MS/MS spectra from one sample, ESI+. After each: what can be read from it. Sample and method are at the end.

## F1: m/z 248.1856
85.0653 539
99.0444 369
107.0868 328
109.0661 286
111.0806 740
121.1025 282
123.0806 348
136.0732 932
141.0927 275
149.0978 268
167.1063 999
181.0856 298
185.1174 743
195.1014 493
Best ion formula, uncertain: C12H26NO4+. Retention 1.2 min.
Annotated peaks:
- 85.0653 C5H9O+
- 99.0444 C5H7O2+
- 111.0806 C7H11O+
- 167.1063 C10H15O2+ (C2H11NO2 lost)
- 185.1174 C10H17O3+ (C2H9NO lost)

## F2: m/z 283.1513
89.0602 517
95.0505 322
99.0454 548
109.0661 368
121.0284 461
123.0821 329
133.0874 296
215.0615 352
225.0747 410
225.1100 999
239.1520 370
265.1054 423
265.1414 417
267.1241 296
Losses from the precursor: H2O to 265.1414. Small ions: 89.0602 C4H9O2+. Often a marker: 89.0602 (polyethylene glycol unit); isomers are possible. No formula scored well. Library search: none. Retention 1.2 min.

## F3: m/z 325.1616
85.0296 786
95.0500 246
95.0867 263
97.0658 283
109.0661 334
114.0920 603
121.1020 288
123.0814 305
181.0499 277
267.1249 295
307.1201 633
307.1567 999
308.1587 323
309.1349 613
Small ions: 114.0920 C6H12NO+. No formula scored well. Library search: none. Retention 1.2 min.

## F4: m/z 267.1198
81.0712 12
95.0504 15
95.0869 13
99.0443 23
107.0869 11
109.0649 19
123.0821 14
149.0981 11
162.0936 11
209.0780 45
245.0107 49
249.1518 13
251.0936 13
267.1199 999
Best ion formula, uncertain: C12H20NaO5+. Retention 1.2 min.

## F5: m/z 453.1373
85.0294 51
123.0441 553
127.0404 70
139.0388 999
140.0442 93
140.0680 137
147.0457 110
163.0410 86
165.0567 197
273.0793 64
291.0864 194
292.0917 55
Best ion formula, uncertain: C21H25O11+. A better scan would help confirm this. Retention 1.2 min.
Annotated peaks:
- 123.0441 C7H7O2+
- 139.0388 C7H7O3+
- 291.0864 C15H15O6+

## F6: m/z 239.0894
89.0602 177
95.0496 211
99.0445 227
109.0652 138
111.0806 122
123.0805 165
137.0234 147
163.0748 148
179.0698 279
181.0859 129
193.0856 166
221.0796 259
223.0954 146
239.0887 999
Losses from the precursor: H2O to 221.0796. Small ions: 111.0806 C7H11O+, 109.0652 C7H9O+, 99.0445 C5H7O2+, 95.0496 C6H7O+, 89.0602 C4H9O2+. Often a marker: 89.0602 (polyethylene glycol unit); isomers are possible. No formula scored well. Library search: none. Retention 1.2 min.

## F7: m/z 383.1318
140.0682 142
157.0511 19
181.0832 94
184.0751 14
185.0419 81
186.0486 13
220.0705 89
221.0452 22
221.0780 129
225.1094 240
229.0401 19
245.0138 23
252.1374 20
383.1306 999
Best ion formula, uncertain: C16H24NaO9+. Retention 1.2 min.
Annotated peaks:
- 181.0832 C8H14NaO3+
- 185.0419 C6H10NaO5+
- 220.0705 C10H13NaO4+•
- 221.0780 C10H14NaO4+
- 225.1094 C10H18NaO4+
- 383.1306 precursor

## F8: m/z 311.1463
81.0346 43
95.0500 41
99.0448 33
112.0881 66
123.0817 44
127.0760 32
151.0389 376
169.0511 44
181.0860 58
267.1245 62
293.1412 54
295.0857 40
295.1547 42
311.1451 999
Best ion formula, uncertain: C14H24NaO6+. The call may need more than this one scan. Retention 1.2 min.
Annotated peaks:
- 95.0500 C6H7O+
- 99.0448 C5H7O2+
- 127.0760 C7H11O2+
- 151.0389 C8H7O3+
- 181.0860 C10H13O3+
- 311.1451 precursor

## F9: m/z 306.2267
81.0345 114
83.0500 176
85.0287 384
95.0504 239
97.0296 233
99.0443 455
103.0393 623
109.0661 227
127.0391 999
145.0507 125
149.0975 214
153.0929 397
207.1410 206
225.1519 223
Best ion formula, uncertain: C15H32NO5+. The call may need more than this one scan. Retention 1.3 min.
Annotated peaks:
- 83.0500 C5H7O+
- 85.0287 C4H5O2+
- 99.0443 C5H7O2+
- 103.0393 C4H7O3+
- 127.0391 C6H7O3+

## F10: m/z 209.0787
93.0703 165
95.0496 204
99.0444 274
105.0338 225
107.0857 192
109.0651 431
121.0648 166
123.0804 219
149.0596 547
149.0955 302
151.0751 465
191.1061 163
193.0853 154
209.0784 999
Likely formula C9H14O4 ([M+Na]+, ion C9H14NaO4+). A better scan would help confirm this. Retention 1.3 min.
Annotated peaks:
- 93.0703 C7H9+
- 95.0496 C6H7O+
- 99.0444 C5H7O2+
- 105.0338 C7H5O+
- 107.0857 C8H11+
- 109.0651 C7H9O+
- 121.0648 C8H9O+ (CH5NaO3 lost)
- 149.0596 C9H9O2+ (H5NaO2 lost)
- 151.0751 C9H11O2+ (H3NaO2 lost)
- 209.0784 precursor

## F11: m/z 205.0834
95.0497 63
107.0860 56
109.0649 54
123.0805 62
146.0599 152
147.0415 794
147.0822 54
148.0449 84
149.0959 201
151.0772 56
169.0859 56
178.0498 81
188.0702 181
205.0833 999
Best ion formula, uncertain: C10H14NaO3+. Retention 1.3 min.
Annotated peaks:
- 95.0497 C6H7O+
- 107.0860 C8H11+ (C2H3NaO3 lost)
- 109.0649 C7H9O+ (C3H5NaO2 lost)
- 147.0415 C7H8NaO2+ (C3H6O lost)
- 169.0859 C9H13O3+ (CHNa lost)
- 205.0833 precursor

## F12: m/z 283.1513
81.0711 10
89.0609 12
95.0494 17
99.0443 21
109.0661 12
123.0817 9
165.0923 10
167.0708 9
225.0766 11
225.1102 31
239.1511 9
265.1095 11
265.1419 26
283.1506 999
Best ion formula, uncertain: C13H24NaO5+. Retention 1.3 min.

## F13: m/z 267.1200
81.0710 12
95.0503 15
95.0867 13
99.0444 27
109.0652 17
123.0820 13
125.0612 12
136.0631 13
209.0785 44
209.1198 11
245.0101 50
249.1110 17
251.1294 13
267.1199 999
Best ion formula, uncertain: C12H20NaO5+. Retention 1.3 min.

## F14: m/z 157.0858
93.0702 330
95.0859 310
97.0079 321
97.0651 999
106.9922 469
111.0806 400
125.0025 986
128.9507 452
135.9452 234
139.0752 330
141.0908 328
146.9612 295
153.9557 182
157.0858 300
Likely formula C8H12O3 ([M+H]+, ion C8H13O3+). Retention 1.3 min.

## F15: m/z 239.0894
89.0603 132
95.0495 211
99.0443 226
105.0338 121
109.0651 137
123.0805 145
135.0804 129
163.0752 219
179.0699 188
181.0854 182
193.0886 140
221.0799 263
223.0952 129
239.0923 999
Best ion formula, uncertain: C12H15O5+. Retention 1.3 min.
Annotated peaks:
- 89.0603 C4H9O2+
- 95.0495 C6H7O+
- 99.0443 C5H7O2+
- 105.0338 C7H5O+
- 109.0651 C7H9O+
- 163.0752 C10H11O2+ (C2H4O3 lost)
- 179.0699 C10H11O3+ (C2H4O2 lost)
- 181.0854 C10H13O3+ (C2H2O2 lost)
- 221.0799 C12H13O4+ (H2O lost)
- 239.0923 precursor

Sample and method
Listed for the study as a whole: Homo sapiens, environmental samples
Mass spectrometer: Orbitrap (Q-Exactive)
Preparation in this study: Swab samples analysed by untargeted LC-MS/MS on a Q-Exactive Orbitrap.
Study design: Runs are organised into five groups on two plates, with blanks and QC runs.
Material: swab
